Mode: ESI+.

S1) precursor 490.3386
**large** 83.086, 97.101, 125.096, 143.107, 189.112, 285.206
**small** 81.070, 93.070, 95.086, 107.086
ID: Fragments with one fitting formula: 107.086 C8H11+, 97.101 C7H13+, 95.086 C7H11+, 93.070 C7H9+, 83.086 C6H11+, 81.070 C6H9+. Formula candidates: C25H48NO8+ 0.33. Retention time: 5.2 min.

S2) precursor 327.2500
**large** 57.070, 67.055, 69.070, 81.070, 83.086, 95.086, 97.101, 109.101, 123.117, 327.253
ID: Fragments with one fitting formula: 123.117 C9H15+, 109.101 C8H13+, 97.101 C7H13+, 95.086 C7H11+, 83.086 C6H11+, 81.070 C6H9+, 69.070 C5H9+, 67.055 C5H7+, 57.070 C4H9+. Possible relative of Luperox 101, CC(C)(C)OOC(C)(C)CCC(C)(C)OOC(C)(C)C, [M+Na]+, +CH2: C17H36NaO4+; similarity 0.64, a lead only. Retention time: 5.1 min.

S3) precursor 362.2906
**large** 95.086 [C7H11+], 271.227 [C16H31O3+], 327.253 [C19H35O4+]
**small** 69.070 [C5H9+], 81.070 [C6H9+], 83.086 [C6H11+], 97.101 [C7H13+], 99.081 [C6H11O+], 109.101 [C8H13+], 121.101
ID: Tentatively the lipid MG 16:1;O (C19H36O5, [M+NH4]+). Retention time: 5.0 min.

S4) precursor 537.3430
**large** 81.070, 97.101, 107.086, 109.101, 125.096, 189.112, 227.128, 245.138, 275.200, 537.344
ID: Formula candidates: C30H49O8+ 0.81. Top candidate: [M+H]+ of C30H48O8. If C30H49O8+: main product ions: 275.200 C18H27O2+, 245.138 C12H21O5+, 227.128 C12H19O4+, 189.112 C9H17O4+, 109.101 C8H13+, 107.086 C8H11+, 97.101 C7H13+, 81.070 C6H9+. Retention time: 5.2 min.

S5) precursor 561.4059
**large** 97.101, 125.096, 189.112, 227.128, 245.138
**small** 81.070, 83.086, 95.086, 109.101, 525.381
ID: Fragments with one fitting formula: 109.101 C8H13+, 97.101 C7H13+, 95.086 C7H11+, 83.086 C6H11+, 81.070 C6H9+. Retention time: 5.2 min.

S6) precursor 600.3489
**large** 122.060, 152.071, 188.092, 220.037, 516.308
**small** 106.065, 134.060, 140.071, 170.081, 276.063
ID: Fragments with one fitting formula: 106.065 C7H8N+. Formula candidates: C27H55NO11P+ 0.11. Retention time: 5.1 min.

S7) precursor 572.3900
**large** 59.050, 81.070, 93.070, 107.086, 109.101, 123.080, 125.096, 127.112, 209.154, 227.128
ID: Fragments with one fitting formula: 109.101 C8H13+, 107.086 C8H11+, 93.070 C7H9+, 81.070 C6H9+, 59.050 C3H7O+. Formula candidates: C29H54N3O8+ 0.15. Retention time: 5.1 min.

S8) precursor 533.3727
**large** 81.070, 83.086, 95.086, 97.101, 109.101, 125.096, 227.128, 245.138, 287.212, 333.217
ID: Fragments with one fitting formula: 109.101 C8H13+, 97.101 C7H13+, 95.086 C7H11+, 83.086 C6H11+, 81.070 C6H9+. Retention time: 5.1 min.

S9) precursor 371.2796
**large** 57.070 [C4H9+], 67.055 [C5H7+], 81.070 [C6H9+], 95.086 [C7H11+], 109.101 [C8H13+], 169.159 [C11H21O+], 183.138 [C11H19O2+], 251.237 [C17H31O+], 279.232 [C18H31O2+], 353.269 [C21H37O4+]
ID: Tentatively the lipid MG 18:2;O (C21H38O5, [M+H]+). Retention time: 5.2 min.

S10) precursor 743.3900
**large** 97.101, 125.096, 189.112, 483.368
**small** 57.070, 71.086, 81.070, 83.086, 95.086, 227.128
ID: Fragments with one fitting formula: 97.101 C7H13+, 95.086 C7H11+, 83.086 C6H11+, 81.070 C6H9+, 71.086 C5H11+, 57.070 C4H9+. Retention time: 5.2 min.

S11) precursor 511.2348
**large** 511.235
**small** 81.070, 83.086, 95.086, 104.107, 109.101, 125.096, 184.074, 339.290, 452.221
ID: Fragments with one fitting formula: 109.101 C8H13+, 104.107 C5H14NO+, 95.086 C7H11+, 83.086 C6H11+, 81.070 C6H9+. Often a marker: 104.107 (choline); isomers are possible. Retention time: 5.3 min.

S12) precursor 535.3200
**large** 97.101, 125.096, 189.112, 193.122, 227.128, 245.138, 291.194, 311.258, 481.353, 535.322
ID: Fragments with one fitting formula: 97.101 C7H13+. Formula candidates: C30H48O6P+ 0.27. Retention time: 5.3 min.

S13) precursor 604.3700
**large** 97.101 [C7H13+], 125.096, 189.112 [C9H17O4+], 227.128 [C12H19O4+], 245.138 [C12H21O5+]
**small** 95.086 [C7H11+], 107.086 [C8H11+], 109.101 [C8H13+], 171.102 [C9H15O3+], 569.331 [C30H49O10+]
ID: Best ion formula, uncertain: C30H54NO11+. Retention time: 5.1 min.

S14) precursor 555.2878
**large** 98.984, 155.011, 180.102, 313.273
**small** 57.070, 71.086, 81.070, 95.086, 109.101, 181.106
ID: Fragments with one fitting formula: 109.101 C8H13+, 95.086 C7H11+, 81.070 C6H9+, 71.086 C5H11+, 57.070 C4H9+. Retention time: 5.0 min.

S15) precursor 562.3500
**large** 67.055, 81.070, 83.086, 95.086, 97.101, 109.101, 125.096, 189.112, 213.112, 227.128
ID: Fragments with one fitting formula: 109.101 C8H13+, 97.101 C7H13+, 95.086 C7H11+, 83.086 C6H11+, 81.070 C6H9+, 67.055 C5H7+. Formula candidates: C28H53NO8P+ 0.29. Retention time: 5.3 min.

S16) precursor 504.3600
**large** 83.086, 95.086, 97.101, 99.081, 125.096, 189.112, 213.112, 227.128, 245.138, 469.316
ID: Fragments with one fitting formula: 97.101 C7H13+, 95.086 C7H11+, 83.086 C6H11+. Retention time: 5.2 min.

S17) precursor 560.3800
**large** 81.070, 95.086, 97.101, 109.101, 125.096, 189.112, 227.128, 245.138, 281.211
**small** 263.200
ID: Fragments with one fitting formula: 109.101 C8H13+, 97.101 C7H13+, 95.086 C7H11+, 81.070 C6H9+. Formula candidates: C29H54NO9+ 0.45. Retention time: 5.2 min.

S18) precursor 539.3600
**large** 539.361 [precursor]
**small** 67.055 [C5H7+], 81.070 [C6H9+], 93.070 [C7H9+], 95.086 [C7H11+], 97.101 [C7H13+], 107.086 [C8H11+], 109.101 [C8H13+], 125.096, 227.128 [C12H19O4+]
ID: Best ion formula, uncertain: C30H51O8+. This scan alone may not settle the call. Retention time: 5.3 min.

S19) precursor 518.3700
**large** 83.086 [C6H11+], 97.101 [C7H13+], 125.096, 189.112 [C9H17O4+], 227.128 [C12H19O4+], 245.138 [C12H21O5+], 311.257 [C19H35O3+], 483.332 [C27H47O7+]
**small** 81.070 [C6H9+], 95.086 [C7H11+]
ID: Best ion formula, uncertain: C27H52NO8+. Retention time: 5.3 min.

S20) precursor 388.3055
**large** 81.070 [C6H9+], 95.086 [C7H11+], 153.128 [C10H17O+], 183.138 [C11H19O2+], 279.232 [C18H31O2+], 353.269 [C21H37O4+]
**small** 69.070 [C5H9+], 109.101 [C8H13+], 121.101, 135.117 [C10H15+]
ID: Likely the lipid MG 18:2;O (C21H38O5, [M+NH4]+). Retention time: 5.2 min.

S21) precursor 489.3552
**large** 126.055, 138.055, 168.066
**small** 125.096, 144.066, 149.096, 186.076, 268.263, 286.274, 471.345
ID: The ion is C30H49O5+. This scan alone may not settle the call. Some main peaks are unassigned, so the spectrum may be mixed. Retention time: 5.0 min.

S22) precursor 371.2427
**large** 57.070 [C4H9+], 83.086 [C6H11+], 93.070 [C7H9+], 97.101 [C7H13+], 125.096, 127.112 [C8H15O+], 189.112 [C9H17O4+], 371.243 [precursor]
**small** 107.086 [C8H11+], 109.101 [C8H13+]
ID: Best ion formula, uncertain: C20H35O6+. Retention time: 5.0 min.

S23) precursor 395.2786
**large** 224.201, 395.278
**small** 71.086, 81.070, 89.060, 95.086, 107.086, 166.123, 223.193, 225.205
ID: Best ion formula, uncertain: C23H39O5+. Retention time: 5.1 min.

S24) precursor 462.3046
**large** 57.070 [C4H9+], 109.101 [C8H13+], 149.096 [C10H13O+], 163.112 [C11H15O+], 181.122 [C11H17O2+], 191.107 [C12H15O2+], 201.149 [C11H21O3+], 227.128 [C12H19O4+], 283.154, 427.268 [C23H39O7+]
ID: Ion C23H44NO8+, likely [M+NH4]+ of C23H40O8; structure open. Retention time: 5.1 min.

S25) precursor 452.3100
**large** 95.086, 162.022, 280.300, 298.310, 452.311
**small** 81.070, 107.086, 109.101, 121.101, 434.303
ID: Fragments with one fitting formula: 109.101 C8H13+, 107.086 C8H11+, 95.086 C7H11+, 81.070 C6H9+. Retention time: 5.3 min.

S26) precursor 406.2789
**large** 125.096, 189.112 [C9H17O4+], 201.149 [C11H21O3+], 227.128, 245.138 [C12H21O5+], 371.243 [C20H35O6+]
**small** 57.070 [C4H9+], 97.101 [C7H13+], 127.112 [C8H15O+], 171.102 [C9H15O3+]
ID: Best ion formula, uncertain: C20H40NO7+. Retention time: 5.0 min.

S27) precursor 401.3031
**large** 69.070 [C5H9+], 81.070 [C6H9+], 83.086 [C6H11+], 95.086 [C7H11+], 97.101 [C7H13+], 107.086 [C8H11+], 109.101 [C8H13+], 125.096, 133.101, 401.307 [precursor]
ID: Best ion formula, uncertain: C26H41O3+. Retention time: 5.2 min.
Structure candidates for C26H40O3 [M+H]+, most likely first: Inecalcitol, CC(CC#CC(C)(C)O)C1CCC2C(=CC=C3CC(O)CC(O)C3)CCCC21C (0.21) | CCC(=O)CCC(C)C1CCC2C3C(=O)C=C4CC(O)CCC4(C)C3CCC12C (in silico) (0.05) | CC(=O)C(C)CC(C)C1CCC2C3C(=O)CC4CC(=O)CCC4(C)C3CCC12C (0.05) | CC=C1C(=O)C2C(CCC3(C)C(C(C)CCC=O)CCC23)C2(C)CCC(O)CC12 (0.04) | other (0.65)

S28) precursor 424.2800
**large** 149.096 [C10H13O+], 252.269 [C17H34N+], 270.279 [C17H36NO+]
**small** 81.070 [C6H9+], 93.070 [C7H9+], 95.086 [C7H11+], 107.086 [C8H11+], 109.101 [C8H13+], 406.271 [C20H41NO5P+], 424.283 [precursor]
ID: Likely the lipid LPE O-15:1 (C20H42NO6P, [M+H]+). Retention time: 5.1 min.

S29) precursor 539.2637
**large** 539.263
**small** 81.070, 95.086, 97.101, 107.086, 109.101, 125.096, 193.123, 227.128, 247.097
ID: Fragments with one fitting formula: 109.101 C8H13+, 107.086 C8H11+, 97.101 C7H13+, 95.086 C7H11+, 81.070 C6H9+. Retention time: 5.2 min.

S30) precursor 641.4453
**large** 81.070 [C6H9+], 95.086 [C7H11+], 107.086 [C8H11+], 109.101 [C8H13+], 137.133 [C10H17+], 435.327 [C30H43O2+], 623.432 [C39H59O6+]
**small** 57.070 [C4H9+], 155.143 [C10H19O+], 229.159 [C16H21O+]
ID: Best ion formula, uncertain: C39H61O7+. Another ion of the same compound would help confirm this. Retention time: 5.2 min.

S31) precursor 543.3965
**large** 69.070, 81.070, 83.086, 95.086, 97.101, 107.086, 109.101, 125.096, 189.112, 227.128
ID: Ion C26H56NO10+, likely [M+NH4]+ of C26H52O10; structure open. What was isolated is the M+1 isotope of that ion. Retention time: 5.2 min.

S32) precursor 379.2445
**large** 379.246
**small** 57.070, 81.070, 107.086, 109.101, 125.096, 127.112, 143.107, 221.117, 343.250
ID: Fragments with one fitting formula: 109.101 C8H13+, 107.086 C8H11+, 81.070 C6H9+, 57.070 C4H9+. Formula candidates: C17H35N2O7+ 0.49; C20H36NaO5+ 0.12. Retention time: 5.1 min.

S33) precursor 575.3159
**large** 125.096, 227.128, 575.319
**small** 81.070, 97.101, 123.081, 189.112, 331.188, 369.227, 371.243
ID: Fragments with one fitting formula: 97.101 C7H13+, 81.070 C6H9+. Retention time: 5.3 min.

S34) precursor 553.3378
**large** 193.123 [C12H17O2+], 291.195
**small** 97.101 [C7H13+], 107.086 [C8H11+], 125.096, 165.091 [C10H13O2+], 189.112 [C9H17O4+], 192.138, 227.128 [C12H19O4+], 245.138 [C12H21O5+]
ID: Best ion formula, uncertain: C28H50NaO9+. Retention time: 5.3 min.

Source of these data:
Organism: Homo sapiens
Acquired on: Q Exactive
Preparation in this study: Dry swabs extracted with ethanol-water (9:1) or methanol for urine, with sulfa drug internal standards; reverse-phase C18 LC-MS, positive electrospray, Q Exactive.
This injection: method: C18 positive ESI, Q Exactive; extract: ethanol-water (9:1); material: feces; clinical group: healthy
Project: Amerindians UrbanizationGradient
Keywords: feces, urine, skin, urban
MassIVE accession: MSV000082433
